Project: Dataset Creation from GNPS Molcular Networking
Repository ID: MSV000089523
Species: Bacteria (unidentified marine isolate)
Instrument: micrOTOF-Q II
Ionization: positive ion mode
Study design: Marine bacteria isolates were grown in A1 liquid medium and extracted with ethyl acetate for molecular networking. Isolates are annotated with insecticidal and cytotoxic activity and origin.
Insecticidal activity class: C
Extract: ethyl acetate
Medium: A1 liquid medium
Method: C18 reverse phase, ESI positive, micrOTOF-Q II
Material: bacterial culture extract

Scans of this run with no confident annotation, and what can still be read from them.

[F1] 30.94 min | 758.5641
283.2604 1000 "C18H35O2+"
284.2640 246
551.4968 49 "C35H67O4+"
741.5305 170 "C38H77O13+ (NH3 lost)"
742.5392 105
743.5351 30
758.5591 785 "precursor"
What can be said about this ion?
Tentatively CCCCCCCCCCCCCCCC(=O)OCCOCCOCCOCCOCCOCCOCCOCCOCCOCCOCCO or a related isomer (C38H76O13, [M+NH4]+). Confidence 0.67.
Ranked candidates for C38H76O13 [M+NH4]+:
  CCCCCCCCCCCCCCCC(=O)OCCOCCOCCOCCOCCOCCOCCOCCOCCOCCOCCO 67%
  none of these 33%

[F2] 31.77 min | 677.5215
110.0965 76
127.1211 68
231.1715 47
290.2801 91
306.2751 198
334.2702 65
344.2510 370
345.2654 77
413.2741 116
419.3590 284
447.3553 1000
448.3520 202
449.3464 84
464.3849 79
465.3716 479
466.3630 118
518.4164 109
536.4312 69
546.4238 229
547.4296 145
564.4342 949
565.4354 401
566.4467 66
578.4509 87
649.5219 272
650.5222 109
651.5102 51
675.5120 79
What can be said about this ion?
Losses from the precursor: CO to 649.5219. By mass alone: 127.1211 C7H15N2+, 110.0965 C7H12N+.

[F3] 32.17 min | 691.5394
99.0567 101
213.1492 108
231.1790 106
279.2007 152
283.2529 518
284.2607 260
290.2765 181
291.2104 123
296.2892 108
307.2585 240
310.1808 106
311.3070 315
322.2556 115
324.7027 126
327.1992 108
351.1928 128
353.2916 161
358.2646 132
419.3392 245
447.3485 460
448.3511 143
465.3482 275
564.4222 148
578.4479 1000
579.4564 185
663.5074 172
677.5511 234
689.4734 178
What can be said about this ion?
Formula candidates: C37H76N2O7P+ (score 0.09, explains 83%). Losses from the precursor: C2H4 to 663.5074. By mass alone: 99.0567 C4H7N2O+.

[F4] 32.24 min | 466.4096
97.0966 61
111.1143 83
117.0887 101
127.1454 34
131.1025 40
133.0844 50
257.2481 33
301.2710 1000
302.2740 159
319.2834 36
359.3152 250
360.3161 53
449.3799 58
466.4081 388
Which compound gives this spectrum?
C25H56NO6+; most likely C25H52O6 as [M+NH4]+. No structure assigned. Much of the strong signal is not assigned to this ion.

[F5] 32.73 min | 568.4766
97.0936 7
111.1163 13 "C8H15+"
117.0910 17 "C6H13O2+"
131.1053 28 "C7H15O2+"
133.0872 14
161.1176 6 "C8H17O3+"
257.2464 49 "C16H33O2+"
258.2565 9
275.2601 8
287.2493 9
301.2721 131 "C18H37O3+"
302.2737 24
345.2952 45
346.2994 11
361.2900 8
363.3056 67 "C20H43O5+"
364.3134 6
371.2297 9
393.3193 8 "C21H45O6+"
403.3387 73
404.3470 26
421.3601 15
422.3487 10 "C22H48NO6+"
461.3805 12
462.3847 8
551.4417 23
552.4396 7 "C29H62NO8+ (CH4 lost)"
568.4760 1000 "precursor"
What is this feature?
C30H66NO8+; most likely C30H62O8 as [M+NH4]+. No structure assigned. Likely class: Organooxygen compounds. Confidence 0.83.

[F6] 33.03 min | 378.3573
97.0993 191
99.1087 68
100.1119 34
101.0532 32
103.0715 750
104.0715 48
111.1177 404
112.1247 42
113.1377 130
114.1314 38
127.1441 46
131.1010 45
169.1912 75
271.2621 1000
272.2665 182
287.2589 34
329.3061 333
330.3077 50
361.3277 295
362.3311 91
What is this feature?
C21H48NO4+; most likely C21H44O4 as [M+NH4]+. No structure assigned. Much of the strong signal is not assigned to this ion.

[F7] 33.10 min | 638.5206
133.0804 38
265.1687 31
283.1648 34
327.2071 31
339.3237 120 "C22H43O2+"
371.2249 235 "C16H35O9+"
372.2206 35
383.3519 118
384.3503 37
533.4349 37
577.4678 49 "C32H65O8+ (C2H7NO lost)"
621.4910 1000 "C34H69O9+ (NH3 lost)"
622.4943 512
623.4963 85
638.5138 853 "precursor"
Annotation?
C34H72NO9+; most likely C34H68O9 as [M+NH4]+. No structure assigned. Confidence 0.86.
Ranked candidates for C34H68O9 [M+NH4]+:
  CCCCCCCCC=CCCCCCCCCOCCOCCOCCOCCOCCOCCOCCOCCO 40%
  none of these 60%

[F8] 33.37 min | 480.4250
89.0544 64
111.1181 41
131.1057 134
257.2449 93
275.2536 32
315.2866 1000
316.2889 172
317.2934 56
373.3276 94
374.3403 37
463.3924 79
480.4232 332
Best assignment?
Best ion formula, uncertain: C26H58NO6+. Much of the strong signal is not assigned to this ion.

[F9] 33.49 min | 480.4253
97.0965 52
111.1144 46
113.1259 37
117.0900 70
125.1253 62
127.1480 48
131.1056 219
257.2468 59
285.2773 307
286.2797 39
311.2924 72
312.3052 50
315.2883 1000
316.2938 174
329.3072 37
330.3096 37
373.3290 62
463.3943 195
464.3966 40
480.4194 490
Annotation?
Best ion formula, uncertain: C26H58NO6+. Much of the strong signal is not assigned to this ion.

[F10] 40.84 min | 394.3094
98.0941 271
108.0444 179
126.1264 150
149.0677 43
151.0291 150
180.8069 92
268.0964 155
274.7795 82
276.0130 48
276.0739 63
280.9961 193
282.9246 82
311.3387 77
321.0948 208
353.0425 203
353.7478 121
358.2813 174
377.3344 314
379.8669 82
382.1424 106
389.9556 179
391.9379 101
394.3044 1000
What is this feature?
By mass alone: 126.1264 C8H16N+, 98.0941 C6H12N+.

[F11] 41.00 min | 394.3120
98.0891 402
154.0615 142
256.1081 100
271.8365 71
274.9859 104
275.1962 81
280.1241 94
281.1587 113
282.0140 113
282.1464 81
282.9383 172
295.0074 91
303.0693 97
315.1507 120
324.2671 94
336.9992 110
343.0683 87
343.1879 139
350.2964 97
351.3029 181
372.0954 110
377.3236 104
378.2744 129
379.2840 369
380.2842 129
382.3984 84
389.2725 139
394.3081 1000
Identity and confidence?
Best ion formula, uncertain: C27H40NO+. This spectrum alone may not be enough to confirm it.

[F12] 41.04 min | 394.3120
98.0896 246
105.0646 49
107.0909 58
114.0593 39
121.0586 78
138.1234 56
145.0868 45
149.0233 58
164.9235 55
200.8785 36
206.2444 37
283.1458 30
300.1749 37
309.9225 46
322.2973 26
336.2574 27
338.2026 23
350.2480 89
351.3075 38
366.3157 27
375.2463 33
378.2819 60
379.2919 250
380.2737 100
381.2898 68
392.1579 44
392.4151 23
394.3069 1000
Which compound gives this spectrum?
Losses from the precursor: CO to 366.3157, HNCO to 351.3075.
